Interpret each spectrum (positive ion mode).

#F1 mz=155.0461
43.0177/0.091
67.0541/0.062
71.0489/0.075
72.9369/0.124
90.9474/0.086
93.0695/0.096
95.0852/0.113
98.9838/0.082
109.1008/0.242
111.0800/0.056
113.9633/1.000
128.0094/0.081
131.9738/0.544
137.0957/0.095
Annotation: Ion formula probably C4H12O4P+. The call may need more than this one scan. Some main peaks are unassigned, so the spectrum may be mixed. Elutes at 19.1 min.

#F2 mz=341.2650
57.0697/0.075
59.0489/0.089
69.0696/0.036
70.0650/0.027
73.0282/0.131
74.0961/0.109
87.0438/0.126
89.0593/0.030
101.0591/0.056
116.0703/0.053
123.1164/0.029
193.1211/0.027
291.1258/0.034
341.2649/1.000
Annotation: Small ions: 116.0703 C5H10NO2+, 101.0591 C5H9O2+, 87.0438 C4H7O2+, 74.0961 C4H12N+, 73.0282 C3H5O2+, 69.0696 C5H9+, 59.0489 C3H7O+, 57.0697 C4H9+. Elutes at 19.1 min.

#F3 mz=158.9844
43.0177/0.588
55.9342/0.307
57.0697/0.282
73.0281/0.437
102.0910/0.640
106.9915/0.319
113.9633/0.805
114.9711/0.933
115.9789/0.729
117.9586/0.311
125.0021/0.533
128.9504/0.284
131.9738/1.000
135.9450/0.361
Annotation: Probably not a sample metabolite as such: iron adduct ion, FeC3H7N2O2+. Elutes at 19.1 min.

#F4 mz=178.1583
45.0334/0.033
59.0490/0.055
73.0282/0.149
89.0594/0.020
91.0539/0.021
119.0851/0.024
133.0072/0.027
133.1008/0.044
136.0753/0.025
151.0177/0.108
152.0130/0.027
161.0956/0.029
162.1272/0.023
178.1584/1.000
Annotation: Mass differences fit C2H7N to 133.1008, C3H9N to 119.0851. Assigned ions: 162.1272 C11H16N+, 133.1008 C10H13+, 119.0851 C9H11+. C12H20N+; most likely C12H19N as [M+H]+. No structure assigned. Elutes at 19.1 min.

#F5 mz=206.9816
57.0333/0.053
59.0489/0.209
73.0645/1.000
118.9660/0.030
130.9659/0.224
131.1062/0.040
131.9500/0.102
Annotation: Mass differences fit C2H5NO2 to 131.9500. Elutes at 19.1 min.

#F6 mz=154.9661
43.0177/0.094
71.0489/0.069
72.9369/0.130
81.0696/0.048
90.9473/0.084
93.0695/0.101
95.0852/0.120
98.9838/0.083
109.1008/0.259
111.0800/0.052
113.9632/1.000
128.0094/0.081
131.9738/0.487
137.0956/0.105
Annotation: Probably not a sample metabolite as such: iron adduct ion, FeC4H5NO2+. Elutes at 19.1 min.

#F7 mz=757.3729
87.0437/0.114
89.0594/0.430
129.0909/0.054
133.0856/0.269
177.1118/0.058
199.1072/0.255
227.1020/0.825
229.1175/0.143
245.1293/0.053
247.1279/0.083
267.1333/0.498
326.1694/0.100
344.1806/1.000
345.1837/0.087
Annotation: Ion formula probably C37H53N6O11+. Elutes at 19.2 min.

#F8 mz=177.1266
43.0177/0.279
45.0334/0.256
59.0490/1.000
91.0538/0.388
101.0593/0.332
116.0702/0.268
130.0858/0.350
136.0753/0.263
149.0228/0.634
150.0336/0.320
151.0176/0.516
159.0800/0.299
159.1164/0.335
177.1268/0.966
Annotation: Mass differences fit H2O to 159.1164. C12H17O+; most likely C12H16O as [M+H]+. No structure assigned. Elutes at 19.2 min.

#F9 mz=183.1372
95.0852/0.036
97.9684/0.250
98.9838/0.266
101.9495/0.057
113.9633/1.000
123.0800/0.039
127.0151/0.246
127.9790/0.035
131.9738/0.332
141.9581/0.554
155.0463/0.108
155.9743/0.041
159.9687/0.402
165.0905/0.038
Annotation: C11H19O2+; most likely C11H18O2 as [M+H]+. No structure assigned. Some main peaks are unassigned, so the spectrum may be mixed. Elutes at 19.2 min.

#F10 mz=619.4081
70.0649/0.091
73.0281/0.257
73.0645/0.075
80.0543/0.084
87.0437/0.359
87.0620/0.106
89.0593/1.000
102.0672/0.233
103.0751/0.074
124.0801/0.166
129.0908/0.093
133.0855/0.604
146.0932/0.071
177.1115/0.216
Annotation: Small ions: 133.0855 C6H13O3+, 129.0908 C7H13O2+, 103.0751 C5H11O2+, 89.0593 C4H9O2+, 87.0437 C4H7O2+, 73.0645 C4H9O+, 73.0281 C3H5O2+, 70.0649 C4H8N+. Commonly read as 133.0855 (polyethylene glycol unit), 89.0593 (polyethylene glycol unit), though other structures fit. Elutes at 19.2 min.

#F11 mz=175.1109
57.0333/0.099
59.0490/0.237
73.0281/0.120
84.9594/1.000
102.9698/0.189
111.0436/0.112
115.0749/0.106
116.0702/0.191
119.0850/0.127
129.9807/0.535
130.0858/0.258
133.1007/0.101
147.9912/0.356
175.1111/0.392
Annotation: Mass differences fit C2H2O to 133.1007. Composition C12H15O+; not identified further. Another ion of the same compound would help confirm this. Some main peaks are unassigned, so the spectrum may be mixed. Elutes at 19.2 min.

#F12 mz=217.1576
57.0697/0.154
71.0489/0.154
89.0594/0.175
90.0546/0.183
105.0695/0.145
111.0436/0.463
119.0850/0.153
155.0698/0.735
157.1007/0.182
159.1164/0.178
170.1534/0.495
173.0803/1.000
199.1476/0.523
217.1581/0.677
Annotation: Mass differences fit H2O to 199.1476. Ion formula probably C15H21O+. Elutes at 19.2 min.

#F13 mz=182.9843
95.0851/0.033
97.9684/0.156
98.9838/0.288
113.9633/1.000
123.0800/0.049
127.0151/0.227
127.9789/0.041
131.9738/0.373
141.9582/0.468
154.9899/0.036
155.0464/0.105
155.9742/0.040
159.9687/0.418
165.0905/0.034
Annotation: Probably not a sample metabolite as such: iron adduct ion, FeC5H7N2O2+. Elutes at 19.3 min.

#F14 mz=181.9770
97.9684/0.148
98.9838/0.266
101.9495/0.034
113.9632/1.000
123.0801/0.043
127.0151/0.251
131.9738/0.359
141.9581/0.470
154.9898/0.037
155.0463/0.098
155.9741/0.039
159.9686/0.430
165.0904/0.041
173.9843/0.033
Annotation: Reads as inorganic or metal-containing ion. Elutes at 19.4 min.

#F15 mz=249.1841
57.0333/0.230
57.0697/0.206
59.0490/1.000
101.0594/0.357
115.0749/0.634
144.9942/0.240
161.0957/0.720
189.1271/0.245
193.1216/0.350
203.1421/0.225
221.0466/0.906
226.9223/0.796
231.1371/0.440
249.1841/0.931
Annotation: Mass differences fit C2H6O to 203.1421, C4H8 to 193.1216. Small ions: 115.0749 C6H11O2+, 101.0594 C5H9O2+, 59.0490 C3H7O+, 57.0697 C4H9+, 57.0333 C3H5O+. Elutes at 19.4 min.

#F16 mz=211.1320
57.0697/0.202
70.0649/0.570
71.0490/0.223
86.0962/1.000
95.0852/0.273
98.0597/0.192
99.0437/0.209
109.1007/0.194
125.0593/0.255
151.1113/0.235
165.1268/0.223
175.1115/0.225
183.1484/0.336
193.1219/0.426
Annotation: Mass differences fit H2O to 193.1219, 2 H2O to 175.1115, CH2O2 to 165.1268, C2H4O2 to 151.1113. Small ions: 165.1268 C11H17O+, 151.1113 C10H15O+, 125.0593 C7H9O2+, 99.0437 C5H7O2+, 95.0852 C7H11+, 86.0962 C5H12N+, 71.0490 C4H7O+, 57.0697 C4H9+. Commonly read as 86.0962 (leucine or isoleucine immonium), though other structures fit. Elutes at 19.4 min.

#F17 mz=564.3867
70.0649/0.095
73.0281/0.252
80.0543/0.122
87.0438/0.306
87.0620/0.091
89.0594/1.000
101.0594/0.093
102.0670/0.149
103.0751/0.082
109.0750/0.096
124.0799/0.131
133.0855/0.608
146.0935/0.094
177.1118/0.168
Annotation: Small ions: 133.0855 C6H13O3+, 103.0751 C5H11O2+, 101.0594 C5H9O2+, 89.0594 C4H9O2+, 87.0438 C4H7O2+, 73.0281 C3H5O2+, 70.0649 C4H8N+. Commonly read as 133.0855 (polyethylene glycol unit), 89.0594 (polyethylene glycol unit), though other structures fit. Tentative formulas, best first: C32H54NO7+ (80% of fragment height). Elutes at 19.4 min.

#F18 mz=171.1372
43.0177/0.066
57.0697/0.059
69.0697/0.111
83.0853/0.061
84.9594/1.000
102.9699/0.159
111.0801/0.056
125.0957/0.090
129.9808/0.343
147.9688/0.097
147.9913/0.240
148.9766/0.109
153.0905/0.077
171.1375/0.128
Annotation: Assigned ions: 125.0957 C8H13O+, 69.0697 C5H9+. C10H19O2+; most likely C10H18O2 as [M+H]+. No structure assigned. Some main peaks are unassigned, so the spectrum may be mixed. Elutes at 19.4 min.

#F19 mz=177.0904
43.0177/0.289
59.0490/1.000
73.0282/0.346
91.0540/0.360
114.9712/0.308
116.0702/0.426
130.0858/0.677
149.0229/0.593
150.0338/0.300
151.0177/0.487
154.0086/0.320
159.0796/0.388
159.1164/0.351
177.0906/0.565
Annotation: Mass differences fit H2O to 159.0796. C11H13O2+; most likely C11H12O2 as [M+H]+. No structure assigned. Elutes at 19.4 min.

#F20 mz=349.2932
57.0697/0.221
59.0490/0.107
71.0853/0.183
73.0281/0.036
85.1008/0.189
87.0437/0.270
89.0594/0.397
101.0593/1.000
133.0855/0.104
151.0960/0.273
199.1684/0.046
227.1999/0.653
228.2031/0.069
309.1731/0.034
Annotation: Tentatively 2-[2-[2-(2-undecoxyethoxy)ethoxy]ethoxy]ethanol, CCCCCCCCCCCOCCOCCOCCOCCO or a related isomer (C19H40O5, [M+H]+). Class: Organooxygen compounds. Elutes at 19.5 min.
Candidates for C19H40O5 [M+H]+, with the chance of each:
- 2-[2-[2-(2-undecoxyethoxy)ethoxy]ethoxy]ethanol, CCCCCCCCCCCOCCOCCOCCOCCO, p=40%
- 2-[2-[2-[2-(3-methyldecoxy)ethoxy]ethoxy]ethoxy]ethanol, CCCCCCCC(C)CCOCCOCCOCCOCCO, p=4%
- 2-[2-[2-[2-(2-methyldecoxy)ethoxy]ethoxy]ethoxy]ethanol, CCCCCCCCC(C)COCCOCCOCCOCCO, p=4%
- none of these, p=52%

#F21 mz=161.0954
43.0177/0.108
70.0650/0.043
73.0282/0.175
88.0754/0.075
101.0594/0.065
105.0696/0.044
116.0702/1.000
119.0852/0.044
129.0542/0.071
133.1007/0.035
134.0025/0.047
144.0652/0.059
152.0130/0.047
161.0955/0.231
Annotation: Composition C11H13O+; not identified further. Another ion of the same compound would help confirm this. Some main peaks are unassigned, so the spectrum may be mixed. Elutes at 19.5 min.

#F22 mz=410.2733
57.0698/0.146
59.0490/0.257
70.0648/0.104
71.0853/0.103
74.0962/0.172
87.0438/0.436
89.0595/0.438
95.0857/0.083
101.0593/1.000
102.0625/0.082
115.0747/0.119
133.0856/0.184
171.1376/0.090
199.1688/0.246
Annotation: Ion formula probably C19H40NO8+. The call may need more than this one scan. Elutes at 19.5 min.

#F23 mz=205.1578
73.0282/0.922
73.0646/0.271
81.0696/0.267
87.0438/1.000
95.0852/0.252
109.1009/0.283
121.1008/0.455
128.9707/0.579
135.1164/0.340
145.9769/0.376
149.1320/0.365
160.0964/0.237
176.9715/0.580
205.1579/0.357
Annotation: Composition C14H21O+; not identified further. Some main peaks are unassigned, so the spectrum may be mixed. Elutes at 19.6 min.

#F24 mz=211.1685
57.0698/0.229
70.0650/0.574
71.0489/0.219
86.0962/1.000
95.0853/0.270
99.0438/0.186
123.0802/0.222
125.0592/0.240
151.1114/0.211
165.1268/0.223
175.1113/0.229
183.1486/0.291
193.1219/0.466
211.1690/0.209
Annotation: Mass differences fit C2H6O to 165.1268. Small ions: 165.1268 C11H17O+, 151.1114 C10H15O+, 125.0592 C7H9O2+, 123.0802 C8H11O+, 99.0438 C5H7O2+, 95.0853 C7H11+, 71.0489 C4H7O+, 57.0698 C4H9+. Elutes at 19.6 min.

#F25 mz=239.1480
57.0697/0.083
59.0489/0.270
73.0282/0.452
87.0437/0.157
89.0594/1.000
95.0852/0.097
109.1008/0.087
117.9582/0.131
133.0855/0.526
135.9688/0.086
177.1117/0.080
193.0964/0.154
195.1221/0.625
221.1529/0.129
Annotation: Main product ions: 195.1221 C8H19O5+, 133.0855 C6H13O3+, 89.0594 C4H9O2+. Tentatively pentaethylene glycol, OCCOCCOCCOCCOCCO or a related isomer (C10H22O6, [M+H]+). Class: Organooxygen compounds. Elutes at 19.6 min.
Candidates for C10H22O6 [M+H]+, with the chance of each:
- pentaethylene glycol, OCCOCCOCCOCCOCCO, p=42%
- none of these, p=58%

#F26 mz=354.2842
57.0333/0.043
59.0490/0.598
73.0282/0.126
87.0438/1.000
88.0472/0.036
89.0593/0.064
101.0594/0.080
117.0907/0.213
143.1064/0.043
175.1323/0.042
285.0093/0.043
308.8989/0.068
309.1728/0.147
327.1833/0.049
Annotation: C17H40NO6+; most likely C17H36O6 as [M+NH4]+. No structure assigned. Class: Organooxygen compounds. Elutes at 19.6 min.
Candidates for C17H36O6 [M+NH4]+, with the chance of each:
- CCOCC(C)OCC(C)OCC(C)OCC(C)OCC(C)O, p=10%
- CCOC(C)COC(C)COC(C)COC(C)COC(C)CO, p=4%
- none of these, p=86%

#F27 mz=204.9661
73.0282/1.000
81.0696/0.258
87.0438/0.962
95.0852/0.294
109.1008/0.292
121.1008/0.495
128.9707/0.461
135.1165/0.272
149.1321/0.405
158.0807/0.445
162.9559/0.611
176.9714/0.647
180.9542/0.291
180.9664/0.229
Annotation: Mass differences fit CO to 176.9714, C2H2O to 162.9559. Elutes at 19.6 min.

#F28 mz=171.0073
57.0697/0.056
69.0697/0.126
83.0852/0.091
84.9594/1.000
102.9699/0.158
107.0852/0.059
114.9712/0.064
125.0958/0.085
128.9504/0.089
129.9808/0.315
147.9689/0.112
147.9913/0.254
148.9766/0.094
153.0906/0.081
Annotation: Probably not a sample metabolite as such: calcium adduct ion, CaC4H7N2O3+. Elutes at 19.6 min.

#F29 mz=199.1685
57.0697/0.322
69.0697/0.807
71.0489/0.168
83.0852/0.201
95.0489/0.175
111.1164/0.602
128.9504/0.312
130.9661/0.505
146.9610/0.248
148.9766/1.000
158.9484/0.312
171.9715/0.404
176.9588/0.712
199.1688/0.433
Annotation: Assigned ions: 111.1164 C8H15+, 83.0852 C6H11+, 69.0697 C5H9+, 57.0697 C4H9+. C12H23O2+; most likely C12H22O2 as [M+H]+. No structure assigned. Elutes at 19.6 min.

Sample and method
Species: Archangium primigenium
Mass spectrometer: Orbitrap Fusion
Method: Orbitrap Fusion
Dataset: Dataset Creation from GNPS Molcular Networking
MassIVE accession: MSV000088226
